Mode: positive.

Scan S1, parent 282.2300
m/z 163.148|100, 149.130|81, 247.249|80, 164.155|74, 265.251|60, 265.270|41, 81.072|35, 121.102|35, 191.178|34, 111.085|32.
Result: Unassigned. Elutes at 6.9 min.

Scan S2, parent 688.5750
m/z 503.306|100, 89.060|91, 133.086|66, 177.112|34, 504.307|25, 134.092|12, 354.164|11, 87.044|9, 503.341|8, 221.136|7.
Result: By mass alone: 89.060 C4H9O2+, 87.044 C4H7O2+. Possible markers: 89.060 (polyethylene glycol unit). Elutes at 6.5 min.

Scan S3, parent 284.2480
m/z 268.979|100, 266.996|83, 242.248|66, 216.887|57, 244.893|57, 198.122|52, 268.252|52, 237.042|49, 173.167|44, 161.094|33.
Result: Unassigned. Elutes at 6.6 min.

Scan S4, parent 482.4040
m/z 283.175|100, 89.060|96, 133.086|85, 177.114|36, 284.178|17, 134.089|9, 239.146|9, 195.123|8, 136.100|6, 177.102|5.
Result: By mass alone: 133.086 C6H13O3+, 89.060 C4H9O2+. Possible markers: 133.086 (polyethylene glycol unit), 89.060 (polyethylene glycol unit). Elutes at 6.8 min.

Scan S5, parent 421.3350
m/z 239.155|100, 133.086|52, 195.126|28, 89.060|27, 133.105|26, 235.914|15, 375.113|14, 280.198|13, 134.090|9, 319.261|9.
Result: By mass alone: 133.086 C6H13O3+, 89.060 C4H9O2+. Possible markers: 133.086 (polyethylene glycol unit), 89.060 (polyethylene glycol unit). Elutes at 6.8 min.

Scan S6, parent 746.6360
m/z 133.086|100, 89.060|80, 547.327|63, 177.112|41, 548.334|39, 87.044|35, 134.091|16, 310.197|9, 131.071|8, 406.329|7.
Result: By mass alone: 131.071 C6H11O3+, 89.060 C4H9O2+, 87.044 C4H7O2+. Possible markers: 89.060 (polyethylene glycol unit). Elutes at 6.7 min.

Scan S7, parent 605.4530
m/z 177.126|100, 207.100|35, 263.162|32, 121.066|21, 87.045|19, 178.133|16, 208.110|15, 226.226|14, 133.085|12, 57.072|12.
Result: By mass alone: 121.066 C8H9O+, 87.045 C4H7O2+. Elutes at 6.5 min.

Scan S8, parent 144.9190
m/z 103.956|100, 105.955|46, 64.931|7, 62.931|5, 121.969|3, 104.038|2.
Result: Reads as inorganic or metal-containing ion. Confidence 0.80. Elutes at 6.9 min.

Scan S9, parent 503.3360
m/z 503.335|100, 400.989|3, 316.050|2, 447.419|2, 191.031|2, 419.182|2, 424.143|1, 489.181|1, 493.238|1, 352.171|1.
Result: Best ion formula, uncertain: C25H52KO7+. Another ion of the same compound would help confirm this. Elutes at 6.8 min.

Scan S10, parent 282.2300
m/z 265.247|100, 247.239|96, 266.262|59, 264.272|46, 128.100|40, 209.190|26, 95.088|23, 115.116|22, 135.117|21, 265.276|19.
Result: Unassigned. Elutes at 6.9 min.

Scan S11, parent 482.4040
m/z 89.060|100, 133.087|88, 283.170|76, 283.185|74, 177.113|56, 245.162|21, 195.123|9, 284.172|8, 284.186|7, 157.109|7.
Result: By mass alone: 133.087 C6H13O3+, 89.060 C4H9O2+. Possible markers: 133.087 (polyethylene glycol unit), 89.060 (polyethylene glycol unit). Elutes at 6.8 min.

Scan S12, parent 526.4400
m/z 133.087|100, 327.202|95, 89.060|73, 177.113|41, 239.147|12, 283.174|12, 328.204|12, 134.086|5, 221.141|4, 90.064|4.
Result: By mass alone: 133.087 C6H13O3+, 89.060 C4H9O2+. Possible markers: 133.087 (polyethylene glycol unit), 89.060 (polyethylene glycol unit). Elutes at 6.7 min.

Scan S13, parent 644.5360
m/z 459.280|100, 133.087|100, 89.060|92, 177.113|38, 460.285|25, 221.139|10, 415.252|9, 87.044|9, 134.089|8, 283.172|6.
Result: By mass alone: 133.087 C6H13O3+, 89.060 C4H9O2+, 87.044 C4H7O2+. Possible markers: 133.087 (polyethylene glycol unit), 89.060 (polyethylene glycol unit). Elutes at 6.5 min.

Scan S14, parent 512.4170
m/z 133.086|100 <C6H13O3+>, 327.200|82, 89.060|77 <C4H9O2+>, 177.113|30 <C8H17O4+>, 239.146|13, 328.205|10, 134.091|10, 87.043|9, 329.206|9, 283.177|9 <C12H27O7+>.
Result: Best ion formula, uncertain: C26H58NO8+. This spectrum alone may not be enough to confirm it. Confidence 0.67. Elutes at 6.5 min.
Candidates for C26H54O8 [M+NH4]+, with the chance of each: Dodecylheptaglycol, CCCCCCCCCCCCOCCOCCOCCOCCOCCOCCOCCO, p=39%; other, p=61%

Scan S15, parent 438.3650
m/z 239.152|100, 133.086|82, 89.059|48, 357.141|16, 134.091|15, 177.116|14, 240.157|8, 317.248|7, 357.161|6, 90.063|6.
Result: By mass alone: 133.086 C6H13O3+, 89.059 C4H9O2+. Possible markers: 133.086 (polyethylene glycol unit), 89.059 (polyethylene glycol unit). Elutes at 6.8 min.

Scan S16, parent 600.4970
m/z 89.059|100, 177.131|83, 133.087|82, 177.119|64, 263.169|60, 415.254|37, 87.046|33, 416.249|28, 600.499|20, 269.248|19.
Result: Best ion formula, uncertain: C36H67NNaO4+. A better scan would help confirm this. Elutes at 6.5 min.

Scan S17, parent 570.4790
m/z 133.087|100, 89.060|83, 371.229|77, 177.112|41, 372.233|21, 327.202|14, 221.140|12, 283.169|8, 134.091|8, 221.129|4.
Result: By mass alone: 133.087 C6H13O3+, 89.060 C4H9O2+. Possible markers: 133.087 (polyethylene glycol unit), 89.060 (polyethylene glycol unit). Elutes at 6.7 min.

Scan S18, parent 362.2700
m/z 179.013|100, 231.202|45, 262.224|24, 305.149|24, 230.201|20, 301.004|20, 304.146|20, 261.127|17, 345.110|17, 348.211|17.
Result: Composition C22H36NO3+; not identified further. Elutes at 6.7 min.

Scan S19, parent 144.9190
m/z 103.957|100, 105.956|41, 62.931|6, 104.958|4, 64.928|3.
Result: Reads as inorganic or metal-containing ion. Confidence 0.80. Elutes at 6.9 min.

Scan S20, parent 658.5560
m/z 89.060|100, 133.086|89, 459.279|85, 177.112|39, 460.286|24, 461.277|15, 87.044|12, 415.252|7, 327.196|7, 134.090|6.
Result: By mass alone: 133.086 C6H13O3+, 89.060 C4H9O2+, 87.044 C4H7O2+. Possible markers: 133.086 (polyethylene glycol unit), 89.060 (polyethylene glycol unit). Elutes at 6.8 min.

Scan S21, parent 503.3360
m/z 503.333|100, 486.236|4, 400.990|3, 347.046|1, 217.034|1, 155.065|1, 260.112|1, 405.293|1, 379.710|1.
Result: Best ion formula, uncertain: C25H52KO7+. Another ion of the same compound would help confirm this. Elutes at 6.8 min.

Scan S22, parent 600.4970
m/z 133.086|100, 415.254|81, 89.061|69, 177.116|64 <C11H15NO+•>, 416.254|17, 371.226|12, 87.044|10 <C4H7O2+>, 283.177|9, 263.163|8 <C14H24NaO3+>, 327.201|8.
Result: Tentatively the lipid Cer 36:3;O3 (C36H67NO4, [M+Na]+). Confidence 0.52. Elutes at 6.5 min.

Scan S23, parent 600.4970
m/z 415.253|100, 133.086|100, 89.060|92, 177.114|44, 371.225|15, 416.258|13, 221.142|9, 134.091|9, 87.045|8 <C4H7O2+>, 327.207|7.
Result: Composition C36H67NNaO4+; not identified further. Confidence 0.91. Elutes at 6.5 min.

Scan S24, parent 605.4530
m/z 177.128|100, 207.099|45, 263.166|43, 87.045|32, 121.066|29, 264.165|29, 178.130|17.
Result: By mass alone: 121.066 C8H9O+, 87.045 C4H7O2+. Elutes at 6.5 min.

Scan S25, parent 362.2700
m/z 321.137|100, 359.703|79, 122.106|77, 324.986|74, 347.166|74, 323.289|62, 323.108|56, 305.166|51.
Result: Best ion formula, uncertain: C22H36NO3+. Elutes at 6.7 min.

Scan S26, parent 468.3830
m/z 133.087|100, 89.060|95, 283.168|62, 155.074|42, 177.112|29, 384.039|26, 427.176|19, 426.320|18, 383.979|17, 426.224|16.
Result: By mass alone: 133.087 C6H13O3+, 89.060 C4H9O2+. Possible markers: 133.087 (polyethylene glycol unit), 89.060 (polyethylene glycol unit). Elutes at 6.6 min.

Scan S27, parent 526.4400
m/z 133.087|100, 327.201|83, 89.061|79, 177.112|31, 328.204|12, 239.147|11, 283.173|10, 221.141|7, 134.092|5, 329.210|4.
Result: By mass alone: 133.087 C6H13O3+, 89.061 C4H9O2+. Possible markers: 133.087 (polyethylene glycol unit), 89.061 (polyethylene glycol unit). Elutes at 6.8 min.

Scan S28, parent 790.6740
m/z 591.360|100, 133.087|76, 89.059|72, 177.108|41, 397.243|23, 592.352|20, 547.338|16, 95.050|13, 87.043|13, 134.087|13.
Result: By mass alone: 95.050 C6H7O+, 89.059 C4H9O2+. Possible markers: 89.059 (polyethylene glycol unit). Elutes at 6.7 min.

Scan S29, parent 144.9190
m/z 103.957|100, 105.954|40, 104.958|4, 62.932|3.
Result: Reads as inorganic or metal-containing ion. Confidence 0.80. Elutes at 6.9 min.

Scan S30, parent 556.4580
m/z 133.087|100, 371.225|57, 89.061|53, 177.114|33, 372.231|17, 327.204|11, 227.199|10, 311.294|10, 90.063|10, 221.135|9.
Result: By mass alone: 133.087 C6H13O3+, 89.061 C4H9O2+. Possible markers: 133.087 (polyethylene glycol unit), 89.061 (polyethylene glycol unit). Elutes at 6.5 min.

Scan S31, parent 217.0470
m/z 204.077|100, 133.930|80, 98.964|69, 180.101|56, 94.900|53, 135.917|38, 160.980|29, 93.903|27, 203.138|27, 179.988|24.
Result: Reads as inorganic or metal-containing ion. Confidence 0.65. Elutes at 6.9 min.

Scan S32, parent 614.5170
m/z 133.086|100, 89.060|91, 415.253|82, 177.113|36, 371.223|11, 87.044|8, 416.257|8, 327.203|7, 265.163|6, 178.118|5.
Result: By mass alone: 133.086 C6H13O3+, 89.060 C4H9O2+, 87.044 C4H7O2+. Possible markers: 133.086 (polyethylene glycol unit), 89.060 (polyethylene glycol unit). Elutes at 6.7 min.

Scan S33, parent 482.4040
m/z 283.176|100 <C12H27O7+ (loss of C13H29N)>, 133.086|97, 89.060|83, 177.113|45, 195.123|10 <C8H19O5+>, 284.179|10, 239.152|8, 134.091|7, 196.125|5, 87.045|4.
Result: Likely formula C25H52O7 ([M+NH4]+, ion C25H56NO7+). Confidence 0.81. Elutes at 6.8 min.
Candidates for C25H52O7 [M+NH4]+, with the chance of each: CCCCCCCCCCCCCOCCOCCOCCOCCOCCOCCO, p=13%; CCCCCCCCCCCC(C)OCCOCCOCCOCCOCCOCCO (in silico), p=7%; other, p=80%

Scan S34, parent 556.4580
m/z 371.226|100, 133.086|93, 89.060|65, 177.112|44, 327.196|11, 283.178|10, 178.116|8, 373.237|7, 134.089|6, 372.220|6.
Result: By mass alone: 133.086 C6H13O3+, 89.060 C4H9O2+. Possible markers: 133.086 (polyethylene glycol unit), 89.060 (polyethylene glycol unit). Elutes at 6.5 min.

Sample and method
Study organism: Lecanicillium psalliotae
Instrument: Xevo TQ MS
Study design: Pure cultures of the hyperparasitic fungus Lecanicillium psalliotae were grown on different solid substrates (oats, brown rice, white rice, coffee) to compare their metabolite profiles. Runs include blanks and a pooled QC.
Strain: H35
Title: L psaliote H35 pure compared on three substrates
Repository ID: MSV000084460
